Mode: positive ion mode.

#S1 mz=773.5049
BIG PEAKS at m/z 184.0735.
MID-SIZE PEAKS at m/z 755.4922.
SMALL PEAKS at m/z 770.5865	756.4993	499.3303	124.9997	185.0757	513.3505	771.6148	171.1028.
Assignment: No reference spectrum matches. No formula scored well. Losses from the precursor: H2O to 755.4922. By mass alone: 171.1028 C9H15O3+. Retention 9.5 min.

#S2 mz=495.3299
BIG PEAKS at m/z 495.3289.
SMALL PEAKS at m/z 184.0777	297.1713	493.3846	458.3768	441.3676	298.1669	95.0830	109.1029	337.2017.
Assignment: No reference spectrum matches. No formula scored well. Retention 9.7 min.

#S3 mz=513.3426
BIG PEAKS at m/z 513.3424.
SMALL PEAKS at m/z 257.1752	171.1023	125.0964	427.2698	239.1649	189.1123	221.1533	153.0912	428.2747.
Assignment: Ion formula probably C28H49O8+. Retention 9.7 min.
Peak assignments: 125.0964 C8H13O+; 153.0912 C9H13O2+; 171.1023 C9H15O3+; 189.1123 C9H17O4+; 221.1533 C14H21O2+; 239.1649 C14H23O3+; 257.1752 C14H25O4+; 427.2698 C23H39O7+ loss of C5H10O

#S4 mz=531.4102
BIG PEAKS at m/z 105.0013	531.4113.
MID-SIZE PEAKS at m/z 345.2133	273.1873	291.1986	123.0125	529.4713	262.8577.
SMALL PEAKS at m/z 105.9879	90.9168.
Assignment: [M+H]+ of C30H58O5S; probably CCCCCCCCCCCCOC(=O)CCSCCC(=O)OCCCCCCC(O)CCCCC or a near isomer. Retention 12.7 min.

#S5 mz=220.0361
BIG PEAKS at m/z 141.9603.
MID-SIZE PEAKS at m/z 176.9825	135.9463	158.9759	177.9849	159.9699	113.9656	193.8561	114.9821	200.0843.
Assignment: Likely inorganic or metal-containing ion. Retention 15.0 min.

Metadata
Organism: Homo sapiens
Mass spectrometer: maXis 4G
Preparation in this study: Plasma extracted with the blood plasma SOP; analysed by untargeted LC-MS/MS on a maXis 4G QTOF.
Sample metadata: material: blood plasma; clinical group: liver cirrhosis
Title: Nobel twin study blood plasma
